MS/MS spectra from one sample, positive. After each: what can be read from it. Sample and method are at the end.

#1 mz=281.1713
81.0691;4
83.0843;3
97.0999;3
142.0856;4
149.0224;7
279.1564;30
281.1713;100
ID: Ion C14H26NaO4+, likely [M+Na]+ of C14H26O4; structure open. Observed at 7.2 min.

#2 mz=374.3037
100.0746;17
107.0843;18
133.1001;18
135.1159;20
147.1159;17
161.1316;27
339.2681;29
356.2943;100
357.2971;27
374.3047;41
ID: Best ion formula, uncertain: C24H40NO2+. Estimated probability 0.70. Observed at 8.4 min.
Peak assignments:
  374.3047 precursor
  161.1316 C12H17+
  147.1159 C11H15+
  135.1159 C10H15+
  133.1001 C10H13+
  107.0843 C8H11+
  100.0746 C5H10NO+
Possible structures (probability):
  CC(CCC(N)=O)C1CCC2C3CC=C4CC(O)CCC4(C)C3CCC12C as [M+H]+, p=18%
  CC(CCC(N)=O)C1CCC2C3C(O)CC4CC(O)CCC4(C)C3CCC12C as [M+H-H2O]+, p=5%
  CC(CCC(N)=O)C1CCC2C3CC(O)C4CC(O)CCC4(C)C3CCC12C as [M+H-H2O]+ (in silico), p=4%
  none of these, p=73%

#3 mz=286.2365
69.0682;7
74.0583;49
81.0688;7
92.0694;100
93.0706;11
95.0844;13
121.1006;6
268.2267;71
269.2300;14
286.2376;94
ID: Small ions: 95.0844 C7H11+, 92.0694 C3H10NO2+, 81.0688 C6H9+. Observed at 6.7 min.

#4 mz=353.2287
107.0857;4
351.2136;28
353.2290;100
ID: Best ion formula, uncertain: C18H34NaO5+. A better scan would help confirm this. Observed at 8.6 min.

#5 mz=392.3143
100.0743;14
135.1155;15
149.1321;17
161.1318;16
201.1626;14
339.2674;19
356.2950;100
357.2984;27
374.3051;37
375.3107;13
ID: Ion C24H42NO3+, likely [M+H]+ of C24H41NO3; structure open. Observed at 8.4 min.

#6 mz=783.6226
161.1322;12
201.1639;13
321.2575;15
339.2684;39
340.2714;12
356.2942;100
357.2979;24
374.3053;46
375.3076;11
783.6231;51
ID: Best ion formula, uncertain: C48H83N2O6+. This ion alone may not settle the call. Observed at 8.4 min.

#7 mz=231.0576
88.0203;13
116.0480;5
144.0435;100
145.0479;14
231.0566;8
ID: [M+H]+ of C12H10N2OS; best candidate, uncertain: 3-(4,5-dihydro-1,3-thiazole-2-carbonyl)-1H-indole, O=C(C1=NCCS1)c1c[nH]c2ccccc12. Class: Indoles and derivatives. Estimated probability 0.56. Observed at 7.4 min.
Peak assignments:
  231.0566 precursor
  144.0435 C9H6NO+ (loss of C3H5NS)
  116.0480 C8H6N+
  88.0203 C3H6NS+
Possible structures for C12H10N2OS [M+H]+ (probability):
  3-(4,5-dihydro-1,3-thiazole-2-carbonyl)-1H-indole, O=C(C1=NCCS1)c1c[nH]c2ccccc12, p=56%
  none of these, p=44%

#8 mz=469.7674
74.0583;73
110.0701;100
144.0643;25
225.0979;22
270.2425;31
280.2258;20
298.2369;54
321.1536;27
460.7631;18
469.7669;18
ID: Small ions: 144.0643 C6H10NO3+, 110.0701 C5H8N3+. Observed at 8.9 min.

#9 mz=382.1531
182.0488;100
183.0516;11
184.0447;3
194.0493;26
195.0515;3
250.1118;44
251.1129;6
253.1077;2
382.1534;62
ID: [M+H]+ of C16H23N5O4S, probably CSc1nc(NCC=C(C)C)c2ncn(C3OC(CO)C(O)C3O)c2n1. Estimated probability 0.74. Observed at 7.5 min.
Peak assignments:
  382.1534 precursor
  250.1118 C13H18N2OS+•
  194.0493 C9H10N2OS+•
  182.0488 C6H8N5S+
Possible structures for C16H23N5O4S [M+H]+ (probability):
  CSc1nc(NCC=C(C)C)c2ncn(C3OC(CO)C(O)C3O)c2n1, p=74%
  none of these, p=26%

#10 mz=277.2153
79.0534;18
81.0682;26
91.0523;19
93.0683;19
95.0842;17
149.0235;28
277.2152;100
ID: Ion formula C18H29O2+; adduct and structure open. A better scan would help confirm this. Observed at 7.9 min.

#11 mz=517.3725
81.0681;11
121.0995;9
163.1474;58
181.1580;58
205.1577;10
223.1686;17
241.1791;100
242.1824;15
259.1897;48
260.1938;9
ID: Ion formula C28H53O8+; adduct and structure open. Observed at 7.3 min.

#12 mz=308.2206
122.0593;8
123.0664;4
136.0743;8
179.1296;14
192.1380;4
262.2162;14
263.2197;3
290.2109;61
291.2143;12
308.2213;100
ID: Best ion formula, uncertain: C18H30NO3+. This spectrum alone may not be enough to confirm it. Observed at 7.0 min.

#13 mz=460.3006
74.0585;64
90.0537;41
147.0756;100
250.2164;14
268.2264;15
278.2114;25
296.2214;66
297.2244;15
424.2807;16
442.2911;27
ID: Ion C22H42N3O7+, likely [M+H]+ of C22H41N3O7; structure open. This ion alone may not settle the call. Estimated probability 0.82. Observed at 7.2 min.
Peak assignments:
  296.2214 C20H28N2+•
  147.0756 C5H11N2O3+
  90.0537 C3H8NO2+
  74.0585 C3H8NO+

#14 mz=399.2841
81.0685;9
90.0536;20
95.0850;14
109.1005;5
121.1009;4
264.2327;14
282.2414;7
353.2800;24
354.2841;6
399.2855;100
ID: Small ions: 109.1005 C8H13+, 95.0850 C7H11+. Observed at 7.5 min.

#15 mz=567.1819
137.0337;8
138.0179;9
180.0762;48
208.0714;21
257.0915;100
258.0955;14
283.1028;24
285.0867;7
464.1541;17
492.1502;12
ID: Best ion formula, uncertain: C26H27N6O9+. Observed at 7.3 min.

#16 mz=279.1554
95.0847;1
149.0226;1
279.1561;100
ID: Best ion formula, uncertain: C14H24NaO4+. A better scan would help confirm this. Observed at 7.4 min.

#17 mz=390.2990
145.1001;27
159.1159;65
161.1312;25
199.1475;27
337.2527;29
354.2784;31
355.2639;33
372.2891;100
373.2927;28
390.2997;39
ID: Ion C24H40NO3+, likely [M+H]+ of C24H39NO3; structure open. Class: Steroids and steroid derivatives. Estimated probability 0.88. Observed at 8.5 min.
Peak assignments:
  390.2997 precursor
  199.1475 C15H19+
  161.1312 C12H17+
  159.1159 C12H15+
  145.1001 C11H13+
Possible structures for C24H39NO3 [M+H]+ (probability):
  CC(CCC(N)=O)C1CCC2C3C(=O)CC4CC(O)CCC4(C)C3CCC12C, p=13%
  CC(CCC(N)=O)C1CCC2C3CC(=O)C4CC(O)CCC4(C)C3CCC12C (in silico), p=11%
  none of these, p=76%

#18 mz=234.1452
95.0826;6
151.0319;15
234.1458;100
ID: Ion formula C12H21NNaO2+; adduct and structure open. This ion alone may not settle the call. Observed at 6.9 min.

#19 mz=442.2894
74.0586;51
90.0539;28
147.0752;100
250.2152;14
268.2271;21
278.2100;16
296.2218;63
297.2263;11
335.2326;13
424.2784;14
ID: Ion C22H40N3O6+, likely [M+H]+ of C22H39N3O6; structure open. Class: Carboxylic acids and derivatives. Estimated probability 0.78. Observed at 7.2 min.
Peak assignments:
  424.2784 C22H38N3O5+ (loss of H2O)
  296.2218 C20H28N2+•
  278.2100 C17H28NO2+
  250.2152 C16H28NO+
  147.0752 C5H11N2O3+
  90.0539 C3H8NO2+
  74.0586 C3H8NO+

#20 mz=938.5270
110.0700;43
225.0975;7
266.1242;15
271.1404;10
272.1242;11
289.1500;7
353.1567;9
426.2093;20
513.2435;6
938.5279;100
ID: Ion C42H72N11O13+, likely [M+H]+ of C42H71N11O13; structure open. Class: Polypeptides. Estimated probability 0.82. Observed at 9.0 min.
Peak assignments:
  938.5279 precursor
  289.1500 C12H17N8O+
  272.1242 C12H14N7O+
  271.1404 C14H17N5O+•
  266.1242 C13H18N2O4+•
  110.0700 C5H8N3+
Possible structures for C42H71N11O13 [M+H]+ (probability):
  CCCCCCCCCCCCCC(=O)NC(CO)C(=O)NCC(=O)NC(C)C(=O)NC(CO)C(=O)NC(Cc1cnc[nH]1)C(=O)NC(CCC(N)=O)C(=O)NC(CCC(N)=O)C(=O)OC (in silico), p=10%
  none of these, p=90%

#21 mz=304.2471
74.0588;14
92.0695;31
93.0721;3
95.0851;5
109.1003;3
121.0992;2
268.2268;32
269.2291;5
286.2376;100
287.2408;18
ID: Best ion formula, uncertain: C16H34NO4+. This ion alone may not settle the call. Observed at 6.7 min.

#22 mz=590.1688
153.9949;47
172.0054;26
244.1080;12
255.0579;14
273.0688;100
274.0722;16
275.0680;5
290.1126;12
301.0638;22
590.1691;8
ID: Best ion formula, uncertain: C29H28N5O7S+. Estimated probability 0.61. Observed at 8.9 min.
Peak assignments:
  590.1691 precursor
  290.1126 C16H18O5+•
  255.0579 C8H9N5O5+•
  244.1080 C15H16O3+•
  172.0054 C6H6NO3S+
  153.9949 C6H4NO2S+

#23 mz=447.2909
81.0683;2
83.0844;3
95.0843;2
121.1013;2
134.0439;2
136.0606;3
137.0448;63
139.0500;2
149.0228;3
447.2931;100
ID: Small ions: 137.0448 C5H5N4O+, 136.0606 C5H6N5+. Observed at 7.2 min.

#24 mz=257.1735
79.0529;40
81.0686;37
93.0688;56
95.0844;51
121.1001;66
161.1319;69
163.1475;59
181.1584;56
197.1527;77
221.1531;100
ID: Ion C14H25O4+, likely [M+H]+ of C14H24O4; structure open. Estimated probability 0.77. Observed at 7.4 min.
Peak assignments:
  197.1527 C12H21O2+ (loss of C2H4O2)
  163.1475 C12H19+ (loss of C2H6O4)
  161.1319 C12H17+ (loss of C2H8O4)
  121.1001 C9H13+
  95.0844 C7H11+
  93.0688 C7H9+
  81.0686 C6H9+
  79.0529 C6H7+

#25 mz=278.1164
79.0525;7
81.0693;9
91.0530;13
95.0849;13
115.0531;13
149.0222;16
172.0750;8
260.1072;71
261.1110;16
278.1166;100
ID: Small ions: 115.0531 C9H7+, 95.0849 C7H11+, 91.0530 C7H7+, 81.0693 C6H9+. Observed at 8.6 min.

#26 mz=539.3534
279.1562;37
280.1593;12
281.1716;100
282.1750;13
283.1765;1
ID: Ion formula C28H52NaO8+; adduct and structure open. Observed at 7.3 min.

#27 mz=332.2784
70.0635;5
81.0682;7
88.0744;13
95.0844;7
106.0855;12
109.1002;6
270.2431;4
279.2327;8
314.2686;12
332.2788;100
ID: Best ion formula, uncertain: C18H38NO4+. This spectrum alone may not be enough to confirm it. Estimated probability 0.73. Observed at 7.4 min.
Peak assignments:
  332.2788 precursor
  109.1002 C8H13+
  95.0844 C7H11+

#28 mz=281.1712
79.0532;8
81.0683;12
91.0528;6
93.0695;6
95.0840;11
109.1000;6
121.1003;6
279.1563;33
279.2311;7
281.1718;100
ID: Ion C14H26NaO4+, likely [M+Na]+ of C14H26O4; structure open. Estimated probability 0.98. Observed at 8.7 min.
Peak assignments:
  281.1718 precursor
  121.1003 C9H13+
  109.1000 C8H13+
  95.0840 C7H11+
  93.0695 C7H9+
  91.0528 C7H7+
  81.0683 C6H9+
  79.0532 C6H7+
Possible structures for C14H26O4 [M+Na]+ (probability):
  Tetradecanedioic acid, O=C(O)CCCCCCCCCCCCC(=O)O, p=28%
  none of these, p=72%

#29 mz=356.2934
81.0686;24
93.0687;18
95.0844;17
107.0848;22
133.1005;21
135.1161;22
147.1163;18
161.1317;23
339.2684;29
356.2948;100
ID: Small ions: 161.1317 C12H17+, 147.1163 C11H15+, 135.1161 C10H15+, 133.1005 C10H13+, 107.0848 C8H11+, 95.0844 C7H11+, 93.0687 C7H9+. Observed at 8.4 min.

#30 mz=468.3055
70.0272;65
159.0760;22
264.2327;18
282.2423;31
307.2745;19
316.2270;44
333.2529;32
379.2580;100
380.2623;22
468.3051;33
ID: Unknown. Observed at 8.2 min.

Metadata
Organism: Burkholderia cenocepacia
Mass spectrometer: impact II
Method: positive mode, impact II
Medium: synthetic CF sputum medium (SCFM2)
Strain: J2315
Project: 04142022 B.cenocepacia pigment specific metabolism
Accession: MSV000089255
